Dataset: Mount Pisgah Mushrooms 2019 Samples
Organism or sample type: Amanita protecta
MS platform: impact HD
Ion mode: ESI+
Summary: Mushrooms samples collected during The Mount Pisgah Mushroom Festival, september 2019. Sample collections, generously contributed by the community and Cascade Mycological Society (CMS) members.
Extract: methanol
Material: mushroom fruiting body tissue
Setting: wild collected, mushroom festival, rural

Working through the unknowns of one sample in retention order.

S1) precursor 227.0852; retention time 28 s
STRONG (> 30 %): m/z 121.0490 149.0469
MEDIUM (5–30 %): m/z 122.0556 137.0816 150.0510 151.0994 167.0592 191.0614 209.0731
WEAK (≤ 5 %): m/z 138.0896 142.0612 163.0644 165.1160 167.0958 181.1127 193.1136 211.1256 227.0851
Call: Reads as siloxane background ion. Confidence 0.95.

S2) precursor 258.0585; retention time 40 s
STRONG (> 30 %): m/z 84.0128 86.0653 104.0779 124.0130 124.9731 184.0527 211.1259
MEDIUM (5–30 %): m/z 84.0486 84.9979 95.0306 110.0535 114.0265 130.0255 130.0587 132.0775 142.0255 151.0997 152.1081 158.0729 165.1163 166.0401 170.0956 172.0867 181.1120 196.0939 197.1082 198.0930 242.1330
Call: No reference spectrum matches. No confident formula. Small ions: 170.0956 C12H12N+.

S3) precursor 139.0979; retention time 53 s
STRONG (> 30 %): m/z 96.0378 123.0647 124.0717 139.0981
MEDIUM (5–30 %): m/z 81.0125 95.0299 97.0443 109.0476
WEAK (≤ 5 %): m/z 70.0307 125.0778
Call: Ion formula probably C6H11N4+. Much of the strong signal is not assigned to this ion.

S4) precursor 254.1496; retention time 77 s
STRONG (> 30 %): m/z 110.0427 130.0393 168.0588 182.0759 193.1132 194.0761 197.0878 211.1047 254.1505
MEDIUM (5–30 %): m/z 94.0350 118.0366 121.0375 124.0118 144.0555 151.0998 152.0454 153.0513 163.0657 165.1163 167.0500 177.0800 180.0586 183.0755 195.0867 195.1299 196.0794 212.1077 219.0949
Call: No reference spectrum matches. No confident formula. Small ions: 152.0454 C6H6N3O2+.

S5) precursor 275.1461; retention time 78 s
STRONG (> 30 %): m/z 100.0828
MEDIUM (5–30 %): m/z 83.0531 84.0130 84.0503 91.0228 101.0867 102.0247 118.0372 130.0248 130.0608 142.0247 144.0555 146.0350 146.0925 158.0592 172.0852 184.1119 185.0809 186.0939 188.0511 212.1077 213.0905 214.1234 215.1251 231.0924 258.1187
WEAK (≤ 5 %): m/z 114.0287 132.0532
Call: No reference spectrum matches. No confident formula. Mass differences fit NH3 to 258.1187.

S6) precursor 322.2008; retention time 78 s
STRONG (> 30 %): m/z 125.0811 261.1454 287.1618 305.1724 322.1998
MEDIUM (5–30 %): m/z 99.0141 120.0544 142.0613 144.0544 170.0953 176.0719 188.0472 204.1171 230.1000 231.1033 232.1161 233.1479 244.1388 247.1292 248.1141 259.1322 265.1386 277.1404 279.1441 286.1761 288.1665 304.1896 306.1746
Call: Ion formula probably C18H28NO4+. This spectrum alone may not be enough to confirm it.

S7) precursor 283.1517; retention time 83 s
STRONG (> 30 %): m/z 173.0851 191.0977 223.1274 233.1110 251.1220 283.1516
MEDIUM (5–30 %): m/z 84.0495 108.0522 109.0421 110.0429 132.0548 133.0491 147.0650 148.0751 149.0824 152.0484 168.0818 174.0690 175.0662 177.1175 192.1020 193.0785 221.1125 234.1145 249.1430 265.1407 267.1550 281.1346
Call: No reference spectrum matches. No confident formula. Mass differences fit H2O to 265.1407. Small ions: 132.0548 C7H6N3+.

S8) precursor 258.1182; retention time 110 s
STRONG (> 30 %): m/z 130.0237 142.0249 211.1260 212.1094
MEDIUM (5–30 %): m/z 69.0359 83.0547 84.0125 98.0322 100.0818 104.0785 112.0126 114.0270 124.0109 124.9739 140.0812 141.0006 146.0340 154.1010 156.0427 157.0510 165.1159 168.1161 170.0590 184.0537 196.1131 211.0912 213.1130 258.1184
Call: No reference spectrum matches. No confident formula. Small ions: 140.0812 C6H10N3O+.

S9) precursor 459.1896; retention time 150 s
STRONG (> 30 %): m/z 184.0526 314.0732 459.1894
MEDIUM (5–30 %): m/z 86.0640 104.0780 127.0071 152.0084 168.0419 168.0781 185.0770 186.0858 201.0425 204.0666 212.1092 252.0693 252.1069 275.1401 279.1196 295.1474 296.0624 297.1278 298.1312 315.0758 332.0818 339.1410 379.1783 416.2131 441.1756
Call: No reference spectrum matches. No confident formula.

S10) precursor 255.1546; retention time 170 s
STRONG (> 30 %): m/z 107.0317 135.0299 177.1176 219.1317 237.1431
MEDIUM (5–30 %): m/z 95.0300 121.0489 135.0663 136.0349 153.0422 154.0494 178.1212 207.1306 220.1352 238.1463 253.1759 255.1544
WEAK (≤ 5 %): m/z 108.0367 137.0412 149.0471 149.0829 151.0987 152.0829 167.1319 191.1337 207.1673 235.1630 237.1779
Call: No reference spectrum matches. No confident formula. Mass differences fit H2O to 237.1431, 2 H2O to 219.1317.

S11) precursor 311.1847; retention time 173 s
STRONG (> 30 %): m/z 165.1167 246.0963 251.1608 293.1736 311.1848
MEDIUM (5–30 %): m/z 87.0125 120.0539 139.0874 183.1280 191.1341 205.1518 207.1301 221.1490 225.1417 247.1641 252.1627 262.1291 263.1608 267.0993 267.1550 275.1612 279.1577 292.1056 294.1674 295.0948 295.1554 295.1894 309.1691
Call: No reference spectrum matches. No confident formula. Mass differences fit H2O to 293.1736, CH4O to 279.1577. Small ions: 139.0874 C7H11N2O+.

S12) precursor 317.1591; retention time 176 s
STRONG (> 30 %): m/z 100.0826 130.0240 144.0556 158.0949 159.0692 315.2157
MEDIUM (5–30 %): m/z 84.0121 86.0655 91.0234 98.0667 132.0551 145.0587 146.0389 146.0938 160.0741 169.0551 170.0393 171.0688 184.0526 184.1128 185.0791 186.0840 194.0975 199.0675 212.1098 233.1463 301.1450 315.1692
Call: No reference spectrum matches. No confident formula. Small ions: 144.0556 C8H6N3+, 132.0551 C7H6N3+.

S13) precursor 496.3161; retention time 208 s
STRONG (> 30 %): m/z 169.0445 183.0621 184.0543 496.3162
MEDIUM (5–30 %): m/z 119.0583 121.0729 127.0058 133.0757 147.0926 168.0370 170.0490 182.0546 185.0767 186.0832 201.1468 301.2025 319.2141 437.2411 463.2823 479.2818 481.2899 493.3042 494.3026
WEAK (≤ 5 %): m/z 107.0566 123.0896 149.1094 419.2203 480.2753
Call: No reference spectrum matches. No confident formula. Mass differences fit C3H9N to 437.2411. Small ions: 133.0757 C8H9N2+.

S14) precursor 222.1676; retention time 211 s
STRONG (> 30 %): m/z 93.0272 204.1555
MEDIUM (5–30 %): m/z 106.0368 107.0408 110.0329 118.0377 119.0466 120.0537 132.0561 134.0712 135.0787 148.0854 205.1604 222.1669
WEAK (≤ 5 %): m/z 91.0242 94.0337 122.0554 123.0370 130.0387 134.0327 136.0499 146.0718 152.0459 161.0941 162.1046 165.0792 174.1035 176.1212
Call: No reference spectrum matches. No confident formula. Mass differences fit H2O to 204.1555.

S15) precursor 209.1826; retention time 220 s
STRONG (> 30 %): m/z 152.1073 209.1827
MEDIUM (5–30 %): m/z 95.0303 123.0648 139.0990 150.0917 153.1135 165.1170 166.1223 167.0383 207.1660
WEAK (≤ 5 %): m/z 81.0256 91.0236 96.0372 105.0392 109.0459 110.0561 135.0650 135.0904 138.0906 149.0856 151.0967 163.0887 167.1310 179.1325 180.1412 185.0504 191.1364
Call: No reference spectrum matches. No confident formula.

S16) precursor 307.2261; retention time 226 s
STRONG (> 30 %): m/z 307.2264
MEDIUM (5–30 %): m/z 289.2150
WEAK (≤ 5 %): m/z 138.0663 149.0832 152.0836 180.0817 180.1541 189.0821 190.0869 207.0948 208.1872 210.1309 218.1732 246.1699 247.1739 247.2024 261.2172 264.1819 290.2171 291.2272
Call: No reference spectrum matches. Formula candidates: C19H31O3+ 0.48. Mass differences fit H2O to 289.2150.

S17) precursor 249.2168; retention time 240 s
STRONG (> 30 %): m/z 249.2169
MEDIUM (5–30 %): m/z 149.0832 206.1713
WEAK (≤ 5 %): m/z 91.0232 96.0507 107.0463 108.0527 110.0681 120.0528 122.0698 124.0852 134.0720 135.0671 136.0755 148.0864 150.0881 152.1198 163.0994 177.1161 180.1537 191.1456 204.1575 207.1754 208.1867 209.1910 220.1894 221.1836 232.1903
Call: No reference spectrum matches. No confident formula. Mass differences fit NH3 to 232.1903.

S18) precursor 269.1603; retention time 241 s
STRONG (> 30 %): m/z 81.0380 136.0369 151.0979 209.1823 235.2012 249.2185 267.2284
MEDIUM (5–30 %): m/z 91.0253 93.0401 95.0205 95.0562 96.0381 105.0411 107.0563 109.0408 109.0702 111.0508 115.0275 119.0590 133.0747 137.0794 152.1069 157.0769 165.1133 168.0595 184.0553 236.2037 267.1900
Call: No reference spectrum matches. No confident formula.

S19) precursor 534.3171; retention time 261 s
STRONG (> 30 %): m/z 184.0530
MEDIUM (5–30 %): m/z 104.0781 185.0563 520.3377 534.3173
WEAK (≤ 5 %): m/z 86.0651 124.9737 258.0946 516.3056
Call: Ion formula probably C31H45NNaO5+. This ion alone may not settle the call.
